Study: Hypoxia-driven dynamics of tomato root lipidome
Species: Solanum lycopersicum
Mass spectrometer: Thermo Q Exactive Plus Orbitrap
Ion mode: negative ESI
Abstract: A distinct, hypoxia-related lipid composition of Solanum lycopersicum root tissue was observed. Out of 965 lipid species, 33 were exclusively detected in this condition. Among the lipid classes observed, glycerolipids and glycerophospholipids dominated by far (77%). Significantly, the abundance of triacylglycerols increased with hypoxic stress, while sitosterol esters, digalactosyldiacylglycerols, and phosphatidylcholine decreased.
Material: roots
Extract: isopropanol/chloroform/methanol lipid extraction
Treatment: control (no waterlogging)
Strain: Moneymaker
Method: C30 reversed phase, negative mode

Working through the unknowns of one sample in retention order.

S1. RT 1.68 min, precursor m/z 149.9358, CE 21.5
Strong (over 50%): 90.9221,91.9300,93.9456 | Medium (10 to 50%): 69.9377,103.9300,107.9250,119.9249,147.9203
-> Likely inorganic or metal-containing ion. Estimated probability 0.80. The spectrum may be mixed.

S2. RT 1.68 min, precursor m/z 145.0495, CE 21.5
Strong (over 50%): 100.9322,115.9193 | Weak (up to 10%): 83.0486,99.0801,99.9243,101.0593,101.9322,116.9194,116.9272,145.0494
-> Likely inorganic or metal-containing ion. Estimated probability 0.80. The spectrum may be mixed.

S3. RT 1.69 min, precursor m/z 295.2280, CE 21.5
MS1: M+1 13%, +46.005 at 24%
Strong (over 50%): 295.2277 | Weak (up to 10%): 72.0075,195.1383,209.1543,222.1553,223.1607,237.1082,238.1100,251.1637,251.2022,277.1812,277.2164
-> Ion formula C18H31O3-; adduct and structure open. Class: Fatty Acyls. A better scan would help confirm this. Estimated probability 0.98.
Assigned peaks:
- 195.1383 = C12H19O2- (loss of C6H12O)
- 209.1543 = C13H21O2- (loss of C5H10O)
- 251.2022 = C16H27O2- (loss of C2H4O)
- 277.2164 = C18H29O2- (loss of H2O)
- 295.2277 = C18H31O3- (precursor)

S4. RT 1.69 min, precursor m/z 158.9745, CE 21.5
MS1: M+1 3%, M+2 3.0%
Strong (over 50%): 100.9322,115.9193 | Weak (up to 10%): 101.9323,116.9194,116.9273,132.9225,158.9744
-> Likely inorganic or metal-containing ion. Estimated probability 0.80.

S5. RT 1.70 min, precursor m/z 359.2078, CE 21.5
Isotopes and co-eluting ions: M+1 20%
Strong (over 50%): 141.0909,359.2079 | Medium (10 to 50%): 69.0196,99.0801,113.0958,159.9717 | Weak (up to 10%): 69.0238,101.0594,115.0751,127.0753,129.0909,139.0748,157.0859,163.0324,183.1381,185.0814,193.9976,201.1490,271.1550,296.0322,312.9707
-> Ion formula probably C18H31O7-.

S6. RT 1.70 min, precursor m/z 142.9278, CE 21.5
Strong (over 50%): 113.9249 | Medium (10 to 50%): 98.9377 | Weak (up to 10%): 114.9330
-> Likely inorganic or metal-containing ion. A better scan would help confirm this. Estimated probability 0.78.

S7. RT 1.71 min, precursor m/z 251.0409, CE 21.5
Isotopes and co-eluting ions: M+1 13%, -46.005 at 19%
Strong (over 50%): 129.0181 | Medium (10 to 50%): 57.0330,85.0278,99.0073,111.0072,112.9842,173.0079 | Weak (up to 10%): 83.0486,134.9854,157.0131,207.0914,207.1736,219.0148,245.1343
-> Ion formula C8H11O9-; adduct and structure open.

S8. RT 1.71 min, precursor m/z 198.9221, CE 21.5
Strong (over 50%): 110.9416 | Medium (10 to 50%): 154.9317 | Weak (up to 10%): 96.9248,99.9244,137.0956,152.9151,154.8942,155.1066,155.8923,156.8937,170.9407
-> Likely inorganic or metal-containing ion. Estimated probability 0.80.

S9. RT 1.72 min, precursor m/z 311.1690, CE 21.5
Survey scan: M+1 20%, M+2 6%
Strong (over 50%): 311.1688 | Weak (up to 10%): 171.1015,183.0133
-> Ion formula probably C17H27O3S-. A better scan would help confirm this.

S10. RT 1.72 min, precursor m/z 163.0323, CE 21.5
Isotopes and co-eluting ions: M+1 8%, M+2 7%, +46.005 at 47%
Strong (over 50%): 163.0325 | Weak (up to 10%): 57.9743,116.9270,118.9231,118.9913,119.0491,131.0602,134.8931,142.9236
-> Likely inorganic or metal-containing ion. A better scan would help confirm this. Estimated probability 0.78.

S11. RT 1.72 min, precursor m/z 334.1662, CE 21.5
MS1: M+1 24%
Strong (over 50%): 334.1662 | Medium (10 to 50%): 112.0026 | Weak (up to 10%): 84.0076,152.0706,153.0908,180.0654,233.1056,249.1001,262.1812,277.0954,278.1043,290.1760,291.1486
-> Ion formula probably C18H24NO5-.

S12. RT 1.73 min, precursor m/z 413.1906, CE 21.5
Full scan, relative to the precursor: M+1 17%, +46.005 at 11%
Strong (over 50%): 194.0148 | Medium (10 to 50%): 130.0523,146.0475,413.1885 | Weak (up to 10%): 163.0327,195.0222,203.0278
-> Likely formula C23H30N2O3S ([M-H]-, ion C23H29N2O3S-). Estimated probability 0.72.
Assigned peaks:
- 163.0327 = C8H7N2S-
- 194.0148 = C8H6N2O2S-•
- 413.1885 = C23H29N2O3S- (precursor)
Possible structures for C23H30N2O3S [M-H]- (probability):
- 0.15 Cc1ccc2nc(S(=O)(=O)Cc3cc(C(C)(C)C)c(O)c(C(C)(C)C)c3)[nH]c2c1 (in silico)
- 0.85 other

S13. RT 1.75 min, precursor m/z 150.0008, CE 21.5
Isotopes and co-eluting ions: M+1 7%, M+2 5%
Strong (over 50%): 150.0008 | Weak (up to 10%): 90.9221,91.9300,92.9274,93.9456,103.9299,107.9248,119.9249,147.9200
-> Likely inorganic or metal-containing ion. Estimated probability 0.80.

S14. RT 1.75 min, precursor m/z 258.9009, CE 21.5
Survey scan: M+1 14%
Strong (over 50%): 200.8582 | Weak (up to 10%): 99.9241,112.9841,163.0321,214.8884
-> Likely inorganic or metal-containing ion. A better scan would help confirm this. Estimated probability 0.78.

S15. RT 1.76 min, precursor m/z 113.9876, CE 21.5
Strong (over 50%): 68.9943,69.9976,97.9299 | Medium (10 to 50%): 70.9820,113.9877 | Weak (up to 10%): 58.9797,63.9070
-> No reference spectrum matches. Formula: undetermined. Precursor loses CO2 to 69.9976. The spectrum may be mixed.
